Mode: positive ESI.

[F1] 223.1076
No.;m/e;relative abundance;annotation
1;61.040;0.072;
2;67.054;0.036;
3;69.070;0.036;
4;70.065;0.048;C4H8N+
5;72.081;0.044;C4H10N+
6;81.033;0.037;
7;84.081;0.110;C5H10N+
8;86.096;0.071;C5H12N+
9;88.021;0.048;
10;90.055;0.030;
11;93.070;0.040;
12;95.085;0.030;
13;103.054;0.040;
14;120.081;1.000;C8H10N+
15;129.102;0.050;
16;134.027;0.051;
17;164.930;0.042;
18;166.086;0.144;C9H12NO2+ (loss of C2H3NO)
19;177.102;0.074;C10H13N2O+ (loss of CH2O2)
20;181.979;0.048;
21;199.989;0.039;
22;223.111;0.071;
Call: [M+H]+ of C11H14N2O3; probably Glycyl-phenylalanine, NCC(=O)NC(Cc1ccccc1)C(=O)O or a near isomer. Retention time: 0.6 min.
Chance of each structure for C11H14N2O3 [M+H]+: Glycyl-phenylalanine, NCC(=O)NC(Cc1ccccc1)C(=O)O 85% | something else 15%

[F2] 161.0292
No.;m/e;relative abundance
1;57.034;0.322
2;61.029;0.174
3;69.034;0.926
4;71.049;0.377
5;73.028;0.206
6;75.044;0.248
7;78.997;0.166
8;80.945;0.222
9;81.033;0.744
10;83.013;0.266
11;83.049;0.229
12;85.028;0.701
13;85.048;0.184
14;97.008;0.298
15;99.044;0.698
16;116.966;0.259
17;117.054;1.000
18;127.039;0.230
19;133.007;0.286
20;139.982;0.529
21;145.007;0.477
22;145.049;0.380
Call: Unassigned. Retention time: 0.8 min.

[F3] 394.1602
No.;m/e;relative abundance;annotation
1;70.065;0.516;C4H8N+
2;88.039;0.025;
3;91.054;0.045;C7H7+
4;110.071;0.030;
5;116.071;1.000;C5H10NO2+
6;119.049;0.029;
7;134.097;0.022;
8;136.076;0.593;C8H10NO+
9;147.901;0.022;
10;150.026;0.037;
11;196.061;0.088;C9H10NO4+
12;207.865;0.022;
13;231.098;0.100;C9H15N2O5+
14;233.092;0.048;C12H13N2O3+
15;251.103;0.096;C12H15N2O4+
16;251.848;0.021;
17;279.097;0.196;C13H15N2O5+
18;394.164;0.026;C18H24N3O7+ (precursor)
Call: [M+H]+ of C18H23N3O7; a weak lead is Tyr-Asp-Pro, NC(Cc1ccc(O)cc1)C(=O)NC(CC(=O)O)C(=O)N1CCCC1C(=O)O or something close to it. Retention time: 1.9 min.
Chance of each structure for C18H23N3O7 [M+H]+: Tyr-Asp-Pro, NC(Cc1ccc(O)cc1)C(=O)NC(CC(=O)O)C(=O)N1CCCC1C(=O)O 40% | something else 60%

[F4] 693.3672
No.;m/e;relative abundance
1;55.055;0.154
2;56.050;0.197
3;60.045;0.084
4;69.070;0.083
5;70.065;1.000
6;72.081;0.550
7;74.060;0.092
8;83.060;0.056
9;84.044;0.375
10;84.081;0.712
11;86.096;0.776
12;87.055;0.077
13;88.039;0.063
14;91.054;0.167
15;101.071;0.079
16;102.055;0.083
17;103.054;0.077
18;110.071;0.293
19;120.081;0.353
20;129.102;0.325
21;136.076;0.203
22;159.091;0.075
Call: Formula candidates: C46H49N2O4+, score 0.08. Small ions: 159.091 C10H11N2+, 136.076 C8H10NO+, 129.102 C6H13N2O+, 120.081 C8H10N+, 110.071 C5H8N3+, 103.054 C8H7+, 102.055 C4H8NO2+, 101.071 C4H9N2O+, 91.054 C7H7+, 88.039 C3H6NO2+, 87.055 C3H7N2O+, 86.096 C5H12N+, 84.081 C5H10N+, 84.044 C4H6NO+, 83.060 C4H7N2+, 74.060 C3H8NO+, 72.081 C4H10N+, 70.065 C4H8N+, 69.070 C5H9+, 60.045 C2H6NO+, 56.050 C3H6N+, 55.055 C4H7+. Often a marker: 136.076 (tyrosine immonium), 120.081 (phenylalanine immonium), 110.071 (histidine immonium); isomers are possible. Retention time: 2.5 min.

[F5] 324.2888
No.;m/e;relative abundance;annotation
1;55.054;0.172;C4H7+
2;57.070;0.144;C4H9+
3;62.060;1.000;C2H8NO+
4;67.054;0.220;C5H7+
5;69.070;0.239;C5H9+
6;71.085;0.062;C5H11+
7;79.054;0.062;C6H7+
8;81.070;0.240;C6H9+
9;83.085;0.164;C6H11+
10;93.070;0.084;C7H9+
11;95.085;0.228;C7H11+
12;97.065;0.051;C6H9O+
13;97.101;0.119;C7H13+
14;107.085;0.064;C8H11+
15;109.101;0.097;C8H13+
16;111.080;0.042;C7H11O+
17;111.117;0.047;C8H15+
18;121.101;0.065;C9H13+
19;135.117;0.066;C10H15+
20;289.288;0.061;
21;307.301;0.105;
22;324.290;0.292;C20H38NO2+ (precursor)
Call: A weak lead: NAE 18:2, C20H37NO2, [M+H]+. Retention time: 3.5 min.

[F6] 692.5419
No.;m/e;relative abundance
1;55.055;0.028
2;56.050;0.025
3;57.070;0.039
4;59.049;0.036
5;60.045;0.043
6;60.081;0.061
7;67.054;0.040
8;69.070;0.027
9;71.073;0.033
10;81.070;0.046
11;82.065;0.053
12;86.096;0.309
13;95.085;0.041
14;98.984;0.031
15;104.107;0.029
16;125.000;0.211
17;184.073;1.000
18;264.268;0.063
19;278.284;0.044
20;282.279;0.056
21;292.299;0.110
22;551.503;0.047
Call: Small ions: 86.096 C5H12N+, 82.065 C5H8N+, 60.081 C3H10N+. Retention time: 3.6 min.

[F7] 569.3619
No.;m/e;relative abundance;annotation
1;56.050;0.049;
2;57.070;0.049;C4H9+
3;59.049;0.317;C3H7O+
4;60.045;0.574;
5;67.054;0.123;C5H7+
6;69.070;0.088;C5H9+
7;81.070;0.053;C6H9+
8;95.086;0.125;C7H11+
9;105.070;0.037;C8H9+
10;184.073;0.034;
11;264.268;0.048;
12;265.273;0.041;
13;279.288;0.085;
14;284.293;0.076;
15;285.299;0.113;
16;300.288;0.035;
17;310.310;0.051;
18;311.312;0.051;
19;328.321;0.095;
20;329.156;0.202;C15H30KO3S+
21;329.324;0.156;C21H45S+
22;569.362;1.000;C30H58KO5S+ (precursor)
Call: Ion formula probably C30H58KO5S+. Another ion of the same compound would help confirm this. Retention time: 3.7 min.

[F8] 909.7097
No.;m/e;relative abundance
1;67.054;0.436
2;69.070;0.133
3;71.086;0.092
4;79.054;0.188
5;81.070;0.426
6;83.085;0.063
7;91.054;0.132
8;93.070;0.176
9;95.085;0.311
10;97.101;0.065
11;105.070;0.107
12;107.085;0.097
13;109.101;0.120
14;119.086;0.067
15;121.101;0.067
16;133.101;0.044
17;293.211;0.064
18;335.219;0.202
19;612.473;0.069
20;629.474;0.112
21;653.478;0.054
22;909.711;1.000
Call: Small ions: 133.101 C10H13+, 121.101 C9H13+, 119.086 C9H11+, 109.101 C8H13+, 107.085 C8H11+, 105.070 C8H9+, 97.101 C7H13+, 95.085 C7H11+, 93.070 C7H9+, 91.054 C7H7+, 83.085 C6H11+, 81.070 C6H9+, 79.054 C6H7+, 71.086 C5H11+, 69.070 C5H9+, 67.054 C5H7+. Often a marker: 91.054 (benzyl or tropylium); isomers are possible. Retention time: 5.2 min.

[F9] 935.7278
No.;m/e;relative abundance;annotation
1;67.054;0.226;C5H7+
2;69.070;0.079;C5H9+
3;71.086;0.022;C5H11+
4;79.054;0.111;C6H7+
5;81.070;0.266;C6H9+
6;83.085;0.049;C6H11+
7;91.054;0.074;C7H7+
8;93.070;0.107;C7H9+
9;95.049;0.026;C6H7O+
10;95.085;0.179;C7H11+
11;97.101;0.045;C7H13+
12;105.070;0.044;C8H9+
13;107.085;0.058;C8H11+
14;109.101;0.070;C8H13+
15;119.085;0.032;C9H11+
16;121.101;0.036;C9H13+
17;133.101;0.035;C10H13+
18;135.117;0.030;C10H15+
19;335.219;0.141;C18H32NaO4+
20;653.473;0.044;C39H66NaO6+
21;655.486;0.060;
22;935.727;1.000;C57H100NaO8+ (precursor)
Call: C57H100NaO8+; most likely C57H100O8 as [M+Na]+. No structure assigned. Retention time: 5.2 min.

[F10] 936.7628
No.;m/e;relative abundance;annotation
1;67.054;0.810;C5H7+
2;69.070;0.257;C5H9+
3;79.054;0.497;C6H7+
4;81.070;0.825;C6H9+
5;83.085;0.179;C6H11+
6;91.054;0.397;C7H7+
7;93.070;0.525;C7H9+
8;95.085;0.659;C7H11+
9;105.070;0.277;C8H9+
10;107.085;0.334;C8H11+
11;109.101;0.276;C8H13+
12;119.085;0.171;C9H11+
13;121.101;0.218;C9H13+
14;179.143;0.171;C12H19O+
15;219.174;0.378;C15H23O+
16;275.201;0.223;C18H27O2+
17;277.216;0.424;C18H29O2+
18;335.219;0.238;C18H32NaO4+
19;597.487;0.344;C39H65O4+
20;599.502;0.475;
21;611.465;1.000;
22;613.480;0.507;
Call: Ion formula probably C57H103NNaO7+. Another ion of the same compound would help confirm this. Retention time: 5.3 min.

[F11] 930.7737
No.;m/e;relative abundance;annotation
1;67.054;0.970;C5H7+
2;69.070;0.324;C5H9+
3;79.054;0.459;C6H7+
4;81.070;1.000;C6H9+
5;83.085;0.249;C6H11+
6;91.054;0.383;C7H7+
7;93.070;0.549;C7H9+
8;95.085;0.745;C7H11+
9;97.101;0.147;C7H13+
10;105.070;0.232;C8H9+
11;107.085;0.222;C8H11+
12;109.101;0.338;C8H13+
13;119.085;0.183;C9H11+
14;121.101;0.197;C9H13+
15;133.101;0.168;C10H13+
16;277.216;0.198;C18H29O2+
17;293.211;0.261;C18H29O3+
18;575.502;0.149;C37H67O4+
19;601.517;0.454;C39H69O4+
20;613.482;0.323;C39H65O5+
21;615.495;0.301;
22;629.473;0.153;
Call: Ion formula probably C57H104NO8+. Retention time: 5.3 min.

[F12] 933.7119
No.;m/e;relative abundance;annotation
1;67.054;0.222;C5H7+
2;69.070;0.083;C5H9+
3;71.085;0.023;C5H11+
4;79.054;0.084;C6H7+
5;81.070;0.214;C6H9+
6;83.085;0.051;C6H11+
7;91.054;0.065;C7H7+
8;93.070;0.087;C7H9+
9;95.085;0.173;C7H11+
10;97.101;0.034;C7H13+
11;105.070;0.039;C8H9+
12;107.085;0.039;C8H11+
13;109.101;0.073;C8H13+
14;119.085;0.028;C9H11+
15;121.101;0.039;C9H13+
16;133.101;0.023;C10H13+
17;135.117;0.022;C10H15+
18;333.203;0.115;C18H30NaO4+
19;335.219;0.037;C18H32NaO4+
20;651.460;0.046;
21;653.474;0.069;C39H66NaO6+
22;933.711;1.000;C57H98NaO8+ (precursor)
Call: Ion formula probably C57H98NaO8+. Retention time: 5.4 min.

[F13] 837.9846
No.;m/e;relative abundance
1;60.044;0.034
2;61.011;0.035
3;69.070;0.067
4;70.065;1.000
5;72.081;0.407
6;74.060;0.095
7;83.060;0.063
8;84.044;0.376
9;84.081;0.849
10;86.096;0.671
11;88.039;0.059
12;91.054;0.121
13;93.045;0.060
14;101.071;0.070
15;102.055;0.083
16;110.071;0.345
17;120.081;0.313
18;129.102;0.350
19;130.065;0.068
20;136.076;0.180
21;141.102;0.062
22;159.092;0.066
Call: Small ions: 159.092 C10H11N2+, 141.102 C7H13N2O+, 136.076 C8H10NO+, 130.065 C9H8N+, 129.102 C6H13N2O+, 120.081 C8H10N+, 110.071 C5H8N3+, 102.055 C4H8NO2+, 101.071 C4H9N2O+, 93.045 C5H5N2+, 91.054 C7H7+, 88.039 C3H6NO2+, 86.096 C5H12N+, 84.081 C5H10N+, 84.044 C4H6NO+, 83.060 C4H7N2+, 74.060 C3H8NO+, 72.081 C4H10N+, 70.065 C4H8N+, 69.070 C5H9+. Often a marker: 136.076 (tyrosine immonium), 120.081 (phenylalanine immonium), 110.071 (histidine immonium); isomers are possible. Retention time: 5.9 min.

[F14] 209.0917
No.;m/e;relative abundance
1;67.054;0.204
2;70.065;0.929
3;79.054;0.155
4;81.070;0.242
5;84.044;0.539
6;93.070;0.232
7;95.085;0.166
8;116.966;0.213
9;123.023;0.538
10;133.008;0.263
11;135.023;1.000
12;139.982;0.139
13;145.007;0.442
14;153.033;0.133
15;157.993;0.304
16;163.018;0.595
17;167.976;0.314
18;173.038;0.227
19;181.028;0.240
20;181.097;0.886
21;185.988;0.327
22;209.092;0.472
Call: Ion formula probably C10H13N2O3+. Another ion of the same compound would help confirm this. Retention time: 6.7 min.

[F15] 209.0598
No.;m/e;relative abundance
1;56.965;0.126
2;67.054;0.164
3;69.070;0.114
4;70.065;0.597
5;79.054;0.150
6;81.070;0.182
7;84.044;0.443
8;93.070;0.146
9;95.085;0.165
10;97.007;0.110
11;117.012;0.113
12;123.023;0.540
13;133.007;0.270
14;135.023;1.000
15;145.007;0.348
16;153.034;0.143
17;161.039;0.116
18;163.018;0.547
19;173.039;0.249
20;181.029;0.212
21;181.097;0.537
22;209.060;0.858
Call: Losses from the precursor: C2H4 to 181.029, 2 H2O to 173.039, C2H6O to 163.018. Small ions: 84.044 C4H6NO+, 70.065 C4H8N+, 69.070 C5H9+, 67.054 C5H7+. Often a marker: 84.044 (glutamate or glutamine fragment), 70.065 (proline immonium); isomers are possible. Retention time: 7.5 min.

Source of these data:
Organism or sample type: Mus musculus
MS platform: Q Exactive
Preparation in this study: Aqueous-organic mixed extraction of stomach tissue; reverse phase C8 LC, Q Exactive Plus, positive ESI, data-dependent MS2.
Health: Chagas disease (infected)
Time: 89 days
Stomach position: right
Material: stomach tissue
Method: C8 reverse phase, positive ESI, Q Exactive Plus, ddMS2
Project: Mice GIMap Stomach Positive
MassIVE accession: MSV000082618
